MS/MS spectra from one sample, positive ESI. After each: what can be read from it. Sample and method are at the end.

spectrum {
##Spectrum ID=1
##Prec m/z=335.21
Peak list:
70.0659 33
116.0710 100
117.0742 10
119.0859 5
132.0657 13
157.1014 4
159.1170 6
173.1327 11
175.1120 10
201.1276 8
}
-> Low-mass fragments fit 159.1170 C12H15+, 132.0657 C5H10NO3+, 119.0859 C9H11+, 116.0710 C5H10NO2+, 70.0659 C4H8N+. Formula: undetermined. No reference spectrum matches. Elutes at 27.6 min.

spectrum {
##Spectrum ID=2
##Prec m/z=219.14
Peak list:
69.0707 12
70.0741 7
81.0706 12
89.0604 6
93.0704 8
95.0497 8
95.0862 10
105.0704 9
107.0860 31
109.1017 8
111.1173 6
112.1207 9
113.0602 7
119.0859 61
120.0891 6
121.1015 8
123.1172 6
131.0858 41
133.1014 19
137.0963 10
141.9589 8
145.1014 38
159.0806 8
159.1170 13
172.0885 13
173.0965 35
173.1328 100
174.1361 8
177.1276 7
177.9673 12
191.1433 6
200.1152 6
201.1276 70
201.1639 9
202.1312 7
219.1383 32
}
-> Low-mass fragments fit 159.1170 C12H15+, 145.1014 C11H13+, 133.1014 C10H13+, 131.0858 C10H11+, 123.1172 C9H15+, 121.1015 C9H13+, 119.0859 C9H11+, 113.0602 C6H9O2+, 111.1173 C8H15+, 109.1017 C8H13+, 107.0860 C8H11+, 105.0704 C8H9+, 95.0862 C7H11+, 95.0497 C6H7O+, 93.0704 C7H9+, 89.0604 C4H9O2+, 81.0706 C6H9+, 69.0707 C5H9+. Formula: undetermined. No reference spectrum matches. Elutes at 27.6 min.

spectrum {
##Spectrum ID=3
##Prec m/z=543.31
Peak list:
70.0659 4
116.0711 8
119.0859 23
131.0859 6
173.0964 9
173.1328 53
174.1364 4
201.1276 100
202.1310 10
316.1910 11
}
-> Low-mass fragments fit 131.0859 C10H11+, 119.0859 C9H11+, 116.0711 C5H10NO2+. Formula: undetermined. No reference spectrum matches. Elutes at 27.6 min.

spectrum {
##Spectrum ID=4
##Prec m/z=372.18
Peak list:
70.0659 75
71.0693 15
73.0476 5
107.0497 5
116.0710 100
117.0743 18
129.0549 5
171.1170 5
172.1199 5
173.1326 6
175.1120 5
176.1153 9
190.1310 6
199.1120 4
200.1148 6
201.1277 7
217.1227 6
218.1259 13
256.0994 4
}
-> Low-mass fragments fit 116.0710 C5H10NO2+, 107.0497 C7H7O+, 70.0659 C4H8N+. Formula: undetermined. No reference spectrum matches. Elutes at 27.8 min.

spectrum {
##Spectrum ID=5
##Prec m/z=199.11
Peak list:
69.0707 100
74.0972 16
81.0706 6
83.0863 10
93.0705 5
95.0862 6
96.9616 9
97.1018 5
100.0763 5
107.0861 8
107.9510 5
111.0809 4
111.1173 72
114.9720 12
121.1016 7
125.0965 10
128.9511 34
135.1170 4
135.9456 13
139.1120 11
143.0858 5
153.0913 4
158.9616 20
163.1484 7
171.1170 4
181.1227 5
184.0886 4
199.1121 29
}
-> Low-mass fragments fit 125.0965 C8H13O+, 121.1016 C9H13+, 111.1173 C8H15+, 107.0861 C8H11+, 97.1018 C7H13+, 95.0862 C7H11+, 93.0705 C7H9+, 83.0863 C6H11+, 81.0706 C6H9+, 74.0972 C4H12N+, 69.0707 C5H9+. Formula: undetermined. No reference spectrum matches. Elutes at 27.6 min.

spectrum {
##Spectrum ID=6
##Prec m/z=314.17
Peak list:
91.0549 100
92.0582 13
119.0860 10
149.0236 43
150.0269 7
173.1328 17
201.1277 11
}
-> Low-mass fragments fit 119.0860 C9H11+, 91.0549 C7H7+. Formula: undetermined. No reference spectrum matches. Elutes at 27.6 min.

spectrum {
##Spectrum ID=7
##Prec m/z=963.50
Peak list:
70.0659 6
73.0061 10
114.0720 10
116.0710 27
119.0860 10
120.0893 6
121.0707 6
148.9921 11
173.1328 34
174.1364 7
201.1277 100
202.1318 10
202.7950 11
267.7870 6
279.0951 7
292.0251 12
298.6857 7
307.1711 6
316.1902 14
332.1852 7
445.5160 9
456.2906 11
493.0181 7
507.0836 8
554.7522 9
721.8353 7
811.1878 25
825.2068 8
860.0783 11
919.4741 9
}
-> Low-mass fragments fit 119.0860 C9H11+, 116.0710 C5H10NO2+, 70.0659 C4H8N+. Formula: undetermined. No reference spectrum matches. Elutes at 27.4 min.

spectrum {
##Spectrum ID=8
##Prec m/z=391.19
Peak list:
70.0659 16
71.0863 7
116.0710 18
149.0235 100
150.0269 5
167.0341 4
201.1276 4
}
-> Low-mass fragments fit 116.0710 C5H10NO2+, 71.0863 C5H11+, 70.0659 C4H8N+. Formula: undetermined. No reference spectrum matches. Elutes at 27.5 min.

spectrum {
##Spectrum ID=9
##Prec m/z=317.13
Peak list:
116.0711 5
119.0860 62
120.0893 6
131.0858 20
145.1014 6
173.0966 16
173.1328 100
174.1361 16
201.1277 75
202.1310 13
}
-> Low-mass fragments fit 145.1014 C11H13+, 131.0858 C10H11+, 119.0860 C9H11+, 116.0711 C5H10NO2+. Formula: undetermined. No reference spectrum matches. Elutes at 27.5 min.

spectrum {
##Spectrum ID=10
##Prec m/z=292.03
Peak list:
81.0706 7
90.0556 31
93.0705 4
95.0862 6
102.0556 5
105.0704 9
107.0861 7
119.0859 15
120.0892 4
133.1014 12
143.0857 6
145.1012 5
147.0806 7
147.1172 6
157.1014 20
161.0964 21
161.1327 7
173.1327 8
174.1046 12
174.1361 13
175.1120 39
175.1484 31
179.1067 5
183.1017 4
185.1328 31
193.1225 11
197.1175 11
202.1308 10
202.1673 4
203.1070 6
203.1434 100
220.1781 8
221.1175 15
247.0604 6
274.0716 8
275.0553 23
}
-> Low-mass fragments fit 90.0556 C3H8NO2+, 81.0706 C6H9+. Formula: undetermined. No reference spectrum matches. Elutes at 27.5 min.

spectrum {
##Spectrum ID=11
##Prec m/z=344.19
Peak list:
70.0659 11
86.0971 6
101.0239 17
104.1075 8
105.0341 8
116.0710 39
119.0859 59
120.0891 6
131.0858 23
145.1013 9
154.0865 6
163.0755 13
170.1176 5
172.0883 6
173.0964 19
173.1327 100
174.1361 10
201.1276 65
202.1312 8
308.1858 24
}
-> Low-mass fragments fit 145.1013 C11H13+, 131.0858 C10H11+, 119.0859 C9H11+, 116.0710 C5H10NO2+, 104.1075 C5H14NO+, 101.0239 C4H5O3+, 86.0971 C5H12N+, 70.0659 C4H8N+. Formula: undetermined. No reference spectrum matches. Elutes at 27.6 min.

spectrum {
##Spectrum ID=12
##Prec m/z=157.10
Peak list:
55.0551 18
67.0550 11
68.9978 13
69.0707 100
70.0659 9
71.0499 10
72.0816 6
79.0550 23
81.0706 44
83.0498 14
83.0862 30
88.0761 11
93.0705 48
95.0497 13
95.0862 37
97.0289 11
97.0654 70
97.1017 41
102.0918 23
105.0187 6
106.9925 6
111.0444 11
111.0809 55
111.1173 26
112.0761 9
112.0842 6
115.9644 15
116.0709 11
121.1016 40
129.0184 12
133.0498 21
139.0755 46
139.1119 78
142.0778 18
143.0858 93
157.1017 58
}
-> Low-mass fragments fit 143.0858 C11H11+, 121.1016 C9H13+, 95.0862 C7H11+, 93.0705 C7H9+, 83.0862 C6H11+, 81.0706 C6H9+, 79.0550 C6H7+, 69.0707 C5H9+, 67.0550 C5H7+, 55.0551 C4H7+. Formula: undetermined. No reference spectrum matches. Elutes at 27.7 min.

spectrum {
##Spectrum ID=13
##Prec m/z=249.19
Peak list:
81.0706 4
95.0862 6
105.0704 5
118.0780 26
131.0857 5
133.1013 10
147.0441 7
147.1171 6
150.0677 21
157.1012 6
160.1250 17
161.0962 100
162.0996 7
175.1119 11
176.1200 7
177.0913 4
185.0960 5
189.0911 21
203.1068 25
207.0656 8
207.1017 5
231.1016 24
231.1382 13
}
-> Formula: undetermined. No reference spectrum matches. Elutes at 27.5 min.

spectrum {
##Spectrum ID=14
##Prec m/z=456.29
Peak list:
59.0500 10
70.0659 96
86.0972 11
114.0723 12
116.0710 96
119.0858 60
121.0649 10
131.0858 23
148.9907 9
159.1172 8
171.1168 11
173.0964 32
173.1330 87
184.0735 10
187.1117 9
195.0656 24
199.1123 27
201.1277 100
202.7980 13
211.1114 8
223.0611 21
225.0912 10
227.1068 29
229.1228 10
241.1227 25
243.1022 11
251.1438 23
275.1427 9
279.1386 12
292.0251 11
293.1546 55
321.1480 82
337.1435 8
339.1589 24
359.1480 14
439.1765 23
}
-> Low-mass fragments fit 171.1168 C13H15+, 159.1172 C12H15+, 131.0858 C10H11+, 119.0858 C9H11+, 116.0710 C5H10NO2+, 86.0972 C5H12N+, 70.0659 C4H8N+, 59.0500 C3H7O+. Formula: undetermined. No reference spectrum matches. Elutes at 27.4 min.

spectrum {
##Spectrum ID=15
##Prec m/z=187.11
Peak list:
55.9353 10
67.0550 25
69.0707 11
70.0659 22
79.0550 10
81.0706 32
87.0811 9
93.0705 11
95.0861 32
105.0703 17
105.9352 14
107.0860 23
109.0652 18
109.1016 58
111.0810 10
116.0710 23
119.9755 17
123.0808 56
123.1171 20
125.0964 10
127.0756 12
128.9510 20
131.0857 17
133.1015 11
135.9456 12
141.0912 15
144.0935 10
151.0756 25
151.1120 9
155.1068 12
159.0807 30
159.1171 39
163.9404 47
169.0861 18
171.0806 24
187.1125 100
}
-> Low-mass fragments fit 133.1015 C10H13+, 131.0857 C10H11+, 123.1171 C9H15+, 116.0710 C5H10NO2+, 111.0810 C7H11O+, 109.1016 C8H13+, 109.0652 C7H9O+, 107.0860 C8H11+, 105.0703 C8H9+, 95.0861 C7H11+, 93.0705 C7H9+, 87.0811 C5H11O+, 81.0706 C6H9+, 79.0550 C6H7+, 70.0659 C4H8N+, 69.0707 C5H9+, 67.0550 C5H7+. Formula: undetermined. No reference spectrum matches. Elutes at 27.8 min.

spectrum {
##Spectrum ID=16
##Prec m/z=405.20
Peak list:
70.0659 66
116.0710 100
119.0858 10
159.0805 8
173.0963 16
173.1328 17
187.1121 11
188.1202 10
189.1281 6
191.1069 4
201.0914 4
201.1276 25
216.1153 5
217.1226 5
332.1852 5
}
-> Low-mass fragments fit 119.0858 C9H11+, 116.0710 C5H10NO2+, 70.0659 C4H8N+. Formula: undetermined. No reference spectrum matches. Elutes at 27.5 min.

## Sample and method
Organism: Aspergillus aculeatus
Acquired on: Q Exactive
Dataset: FAC-MS A terreus
Repository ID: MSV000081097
